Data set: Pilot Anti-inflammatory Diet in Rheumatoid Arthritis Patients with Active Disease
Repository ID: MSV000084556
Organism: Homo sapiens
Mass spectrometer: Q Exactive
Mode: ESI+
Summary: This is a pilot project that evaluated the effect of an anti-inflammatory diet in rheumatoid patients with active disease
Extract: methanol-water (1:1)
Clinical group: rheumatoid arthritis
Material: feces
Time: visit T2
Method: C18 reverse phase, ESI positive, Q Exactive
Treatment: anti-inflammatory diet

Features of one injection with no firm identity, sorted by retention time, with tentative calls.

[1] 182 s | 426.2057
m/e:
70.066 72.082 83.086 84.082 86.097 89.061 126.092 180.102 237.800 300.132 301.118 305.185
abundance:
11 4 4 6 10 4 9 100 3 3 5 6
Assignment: Small ions: 126.092 C7H12NO+, 86.097 C5H12N+, 84.082 C5H10N+. Candidate ion formulas, none certain: C20H32N3O5S+ (score 0.21, explains 75%).

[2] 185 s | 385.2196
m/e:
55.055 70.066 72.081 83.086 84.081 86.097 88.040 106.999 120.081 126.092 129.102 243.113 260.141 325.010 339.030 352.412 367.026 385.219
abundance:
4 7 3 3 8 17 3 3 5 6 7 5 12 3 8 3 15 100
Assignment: Small ions: 129.102 C6H13N2O+, 126.092 C7H12NO+, 120.081 C8H10N+, 88.040 C3H6NO2+, 86.097 C5H12N+, 84.081 C5H10N+, 83.086 C6H11+, 72.081 C4H10N+, 70.066 C4H8N+. Often a marker: 120.081 (phenylalanine immonium), 86.097 (leucine or isoleucine immonium), 84.081 (lysine or pipecolate immonium); isomers are possible.

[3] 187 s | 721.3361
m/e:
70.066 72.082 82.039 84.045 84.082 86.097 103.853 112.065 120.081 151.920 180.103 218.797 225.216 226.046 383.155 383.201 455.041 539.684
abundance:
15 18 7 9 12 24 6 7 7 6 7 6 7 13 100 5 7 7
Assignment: Small ions: 120.081 C8H10N+, 86.097 C5H12N+, 84.082 C5H10N+, 84.045 C4H6NO+, 72.082 C4H10N+, 70.066 C4H8N+. Often a marker: 86.097 (leucine or isoleucine immonium), 70.066 (proline immonium); isomers are possible.

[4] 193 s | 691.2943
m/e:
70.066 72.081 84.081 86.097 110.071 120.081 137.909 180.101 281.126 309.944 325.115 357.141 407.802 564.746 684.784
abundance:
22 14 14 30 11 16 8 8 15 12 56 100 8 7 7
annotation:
[C4H8N+] [C4H10N+] [C5H10N+] [C5H12N+] [C5H8N3+] [C8H10N+] - - - - - - - - -
Assignment: Likely formula C17H22N2O5 ([2M+Na]+, ion C34H44N4NaO10+). This ion alone may not settle the call. Estimated probability 0.72.

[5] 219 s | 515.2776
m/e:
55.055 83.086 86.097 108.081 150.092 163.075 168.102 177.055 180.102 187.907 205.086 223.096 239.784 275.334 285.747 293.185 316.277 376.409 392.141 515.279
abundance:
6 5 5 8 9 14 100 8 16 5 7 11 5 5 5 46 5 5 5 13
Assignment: Small ions: 150.092 C9H12NO+, 108.081 C7H10N+, 83.086 C6H11+, 55.055 C4H7+.

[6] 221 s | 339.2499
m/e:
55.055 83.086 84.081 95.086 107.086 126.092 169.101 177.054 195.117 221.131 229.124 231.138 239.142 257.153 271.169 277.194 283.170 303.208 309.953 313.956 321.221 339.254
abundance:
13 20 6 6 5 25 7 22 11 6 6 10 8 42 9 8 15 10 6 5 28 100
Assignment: Small ions: 126.092 C7H12NO+, 107.086 C8H11+, 95.086 C7H11+, 84.081 C5H10N+, 83.086 C6H11+, 55.055 C4H7+.

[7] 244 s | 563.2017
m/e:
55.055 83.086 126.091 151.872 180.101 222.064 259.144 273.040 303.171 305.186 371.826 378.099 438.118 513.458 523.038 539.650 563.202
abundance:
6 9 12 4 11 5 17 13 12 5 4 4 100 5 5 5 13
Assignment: Small ions: 83.086 C6H11+, 55.055 C4H7+. Candidate ion formulas, none certain: C30H31N2O9+ (score 0.23, explains 79%).

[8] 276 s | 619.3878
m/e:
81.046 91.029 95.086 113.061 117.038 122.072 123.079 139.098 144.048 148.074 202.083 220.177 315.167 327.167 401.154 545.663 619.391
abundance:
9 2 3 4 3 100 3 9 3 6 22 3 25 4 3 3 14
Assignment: Small ions: 139.098 C6H11N4+, 122.072 C6H8N3+, 81.046 C4H5N2+.

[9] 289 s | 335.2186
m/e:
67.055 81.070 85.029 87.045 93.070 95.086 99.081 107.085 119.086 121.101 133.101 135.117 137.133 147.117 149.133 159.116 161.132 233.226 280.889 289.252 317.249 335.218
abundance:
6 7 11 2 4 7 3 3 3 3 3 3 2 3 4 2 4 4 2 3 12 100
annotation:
[C5H7+] [C6H9+] [C4H5O2+] [C4H7O2+] [C7H9+] [C7H11+] [C6H11O+] [C8H11+] [C9H11+] [C9H13+] [C10H13+] [C10H15+] [C10H17+] [C11H15+] [C11H17+] [C12H15+] [C12H17+] [C17H29+] - - - [precursor]
Assignment: Ion formula probably C18H32NaO4+. Estimated probability 0.78.

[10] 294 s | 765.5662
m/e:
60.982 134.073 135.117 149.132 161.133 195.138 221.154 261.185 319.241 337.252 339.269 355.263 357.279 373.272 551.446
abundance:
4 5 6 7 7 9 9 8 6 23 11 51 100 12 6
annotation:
- - [C10H15+] [C11H17+] [C12H17+] [C12H19O2+] [C14H21O2+] [C17H25O2+] - [C24H33O+] [C24H35O+] [C24H35O2+] [C24H37O2+] - [C37H59O3+]
Assignment: Likely formula C48H76O7 ([M+H]+, ion C48H77O7+). Estimated probability 0.70.
Possible structures (probability): CC(CCC(=O)OC1CCC2(C)C(C1)CC(O)C1C2CCC2(C)C(C(C)CCC(=O)O)CCC12)C1CCC2C3C(=O)CC4CC(O)CCC4(C)C3CCC12C as [M+H]+: 0.25; CC(CCC(=O)O)C1CCC2C3C(O)CC4CC(OC(=O)CCC(C)C5CCC6C7C(O)CC8CC(O)CCC8(C)C7CC(O)C56C)CCC4(C)C3CCC12C as [M+H-H2O]+: 0.09; CC(CCC(=O)OC1CCC2(C)C(CCC3C2CC(O)C2(C)C(C(C)CCC(=O)O)CCC32)C1)C1CCC2C3CCC4CC(O)CCC4(C)C3CC(=O)C12C as [M+H]+: 0.04; CC(CCC(=O)O)C1CCC2C3C(O)CC4CC(OC(=O)CCC(C)C5CCC6C7CCC8CC(O)CCC8(C)C7CC(=O)C56C)CCC4(C)C3CCC12C as [M+H]+ (in silico): 0.03; none of these: 0.59

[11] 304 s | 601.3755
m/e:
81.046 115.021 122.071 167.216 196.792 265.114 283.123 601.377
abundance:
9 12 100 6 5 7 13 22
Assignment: Small ions: 122.071 C6H8N3+, 81.046 C4H5N2+.

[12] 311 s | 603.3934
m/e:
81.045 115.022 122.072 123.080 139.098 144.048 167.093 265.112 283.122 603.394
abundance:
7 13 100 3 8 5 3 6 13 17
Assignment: Small ions: 139.098 C6H11N4+, 122.072 C6H8N3+, 81.045 C4H5N2+.

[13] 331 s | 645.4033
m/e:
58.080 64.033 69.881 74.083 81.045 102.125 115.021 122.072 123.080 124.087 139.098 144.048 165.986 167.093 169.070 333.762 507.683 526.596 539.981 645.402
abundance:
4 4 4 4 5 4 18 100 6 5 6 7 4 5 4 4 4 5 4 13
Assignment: Small ions: 139.098 C6H11N4+, 124.087 C6H10N3+, 122.072 C6H8N3+, 81.045 C4H5N2+.

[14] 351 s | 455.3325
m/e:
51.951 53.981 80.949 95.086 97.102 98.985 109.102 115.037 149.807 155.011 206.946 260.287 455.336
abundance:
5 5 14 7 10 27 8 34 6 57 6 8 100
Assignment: Ion formula probably C24H48NaO6+.

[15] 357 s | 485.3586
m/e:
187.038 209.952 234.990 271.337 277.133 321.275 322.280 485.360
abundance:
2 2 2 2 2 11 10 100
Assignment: Ion formula probably C29H50NaO4+. This ion alone may not settle the call.
